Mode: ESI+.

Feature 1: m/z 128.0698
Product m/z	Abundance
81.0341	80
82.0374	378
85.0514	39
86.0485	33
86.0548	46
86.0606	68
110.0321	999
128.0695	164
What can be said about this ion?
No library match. Formula: undetermined. Low-mass fragments fit 86.0606 C4H8NO+, 81.0341 C5H5O+. RT = 0.7 min

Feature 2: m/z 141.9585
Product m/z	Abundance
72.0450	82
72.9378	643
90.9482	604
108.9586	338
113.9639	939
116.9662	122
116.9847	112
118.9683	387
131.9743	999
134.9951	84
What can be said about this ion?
Likely inorganic or metal-containing ion. Estimated probability 0.80. RT = 0.7 min

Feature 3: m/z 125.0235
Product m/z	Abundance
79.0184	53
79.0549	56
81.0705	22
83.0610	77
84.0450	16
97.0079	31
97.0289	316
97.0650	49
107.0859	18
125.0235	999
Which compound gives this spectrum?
Best ion formula, uncertain: C6H5O3+. Estimated probability 0.79. RT = 0.7 min.
Peak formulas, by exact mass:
  125.0235 = precursor
  97.0289 = C5H5O2+ (loss of CO)
  79.0184 = C5H3O+ (loss of CH2O2)
Ranked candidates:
  8% O=C1C=CC(O)=CC1=O as [M+H]+ (in silico)
  6% 2,5-Furandicarboxaldehyde, O=Cc1ccc(C=O)o1 as [M+H]+
  5% cis,cis-muconic acid, O=C(O)C=CC=CC(=O)O as [M+H-H2O]+
  3% 2-(5-oxofuran-2-ylidene)acetaldehyde, O=CC=C1C=CC(=O)O1 as [M+H]+
  78% other

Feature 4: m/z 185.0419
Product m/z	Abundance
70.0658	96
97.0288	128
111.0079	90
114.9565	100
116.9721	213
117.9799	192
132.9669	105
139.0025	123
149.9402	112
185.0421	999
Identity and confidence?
Likely inorganic or metal-containing ion. A better scan would help confirm this. Estimated probability 0.78. RT = 0.7 min

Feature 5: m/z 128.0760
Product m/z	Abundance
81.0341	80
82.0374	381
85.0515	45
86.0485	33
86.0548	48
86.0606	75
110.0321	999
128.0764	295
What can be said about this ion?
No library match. Formula: undetermined. RT = 0.6 min

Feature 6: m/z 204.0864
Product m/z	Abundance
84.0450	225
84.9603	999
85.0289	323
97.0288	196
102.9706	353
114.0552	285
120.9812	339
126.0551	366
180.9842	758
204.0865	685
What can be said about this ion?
Ion formula C8H14NO5+; adduct and structure open. RT = 0.7 min

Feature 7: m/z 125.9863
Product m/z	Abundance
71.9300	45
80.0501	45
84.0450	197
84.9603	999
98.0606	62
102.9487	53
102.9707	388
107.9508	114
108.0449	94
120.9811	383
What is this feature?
Probably not a sample metabolite as such: calcium adduct ion, CaC3H4NO2+. Estimated probability 0.65. RT = 0.6 min

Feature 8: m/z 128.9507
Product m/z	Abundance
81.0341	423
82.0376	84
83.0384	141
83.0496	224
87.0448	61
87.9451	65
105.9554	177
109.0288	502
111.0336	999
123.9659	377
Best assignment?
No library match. Formula: undetermined. RT = 0.7 min

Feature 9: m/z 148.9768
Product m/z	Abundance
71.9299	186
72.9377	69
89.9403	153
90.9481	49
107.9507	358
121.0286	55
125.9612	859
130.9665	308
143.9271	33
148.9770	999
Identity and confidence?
Likely inorganic or metal-containing ion. Estimated probability 0.80. RT = 0.6 min

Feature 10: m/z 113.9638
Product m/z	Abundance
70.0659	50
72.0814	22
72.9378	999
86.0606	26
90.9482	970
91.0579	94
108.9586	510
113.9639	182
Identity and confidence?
Probably not a sample metabolite as such: iron adduct ion, FeC2H4NO+. Estimated probability 0.97. RT = 0.6 min

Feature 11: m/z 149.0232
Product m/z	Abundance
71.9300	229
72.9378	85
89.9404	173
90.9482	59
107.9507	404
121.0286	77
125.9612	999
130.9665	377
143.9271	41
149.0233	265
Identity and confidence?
Likely inorganic or metal-containing ion. Estimated probability 0.80. RT = 0.7 min

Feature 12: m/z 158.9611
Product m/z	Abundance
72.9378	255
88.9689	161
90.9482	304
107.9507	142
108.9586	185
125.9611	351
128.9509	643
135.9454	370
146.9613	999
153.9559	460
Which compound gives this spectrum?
Likely inorganic or metal-containing ion. Estimated probability 0.80. RT = 0.6 min

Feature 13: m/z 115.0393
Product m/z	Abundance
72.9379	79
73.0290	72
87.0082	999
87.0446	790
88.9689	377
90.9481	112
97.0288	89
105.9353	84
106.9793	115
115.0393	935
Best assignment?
Best ion formula, uncertain: C5H7O3+. This spectrum alone may not be enough to confirm it. Estimated probability 0.71. RT = 0.7 min.
Peak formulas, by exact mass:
  115.0393 = precursor
  97.0288 = C5H5O2+ (loss of H2O)
  87.0446 = C4H7O2+ (loss of CO)
  87.0082 = C3H3O3+ (loss of C2H4)
  73.0290 = C3H5O2+ (loss of C2H2O)
Ranked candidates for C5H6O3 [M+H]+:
  7% 4-hydroxy-2,3-dihydropyran-6-one, O=C1C=C(O)CCO1
  4% 2,3-dihydro-1,4-dioxepin-5-one, O=C1C=COCCO1
  3% CC1=C(O)C(=O)CO1
  86% other

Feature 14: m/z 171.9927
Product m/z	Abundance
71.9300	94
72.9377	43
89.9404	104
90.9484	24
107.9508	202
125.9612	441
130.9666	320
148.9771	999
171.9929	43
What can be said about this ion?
Likely inorganic or metal-containing ion. Estimated probability 0.80. RT = 0.6 min

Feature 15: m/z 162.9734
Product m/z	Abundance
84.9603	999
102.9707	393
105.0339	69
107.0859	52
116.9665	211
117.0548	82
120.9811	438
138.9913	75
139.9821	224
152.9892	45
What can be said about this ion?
Probably not a sample metabolite as such: calcium adduct ion, CaC3H7O3S+. Estimated probability 0.65. RT = 0.7 min

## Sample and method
Organisms in the study include: Fungi, Bacteria, Eukaryota
Preparation in this study: Sediment extracts analysed by UHPLC coupled to Q Exactive Orbitrap mass spectrometer.
Sample: material: ocean sediment; method: UHPLC Q Exactive Orbitrap
Project: Ocean Sediments
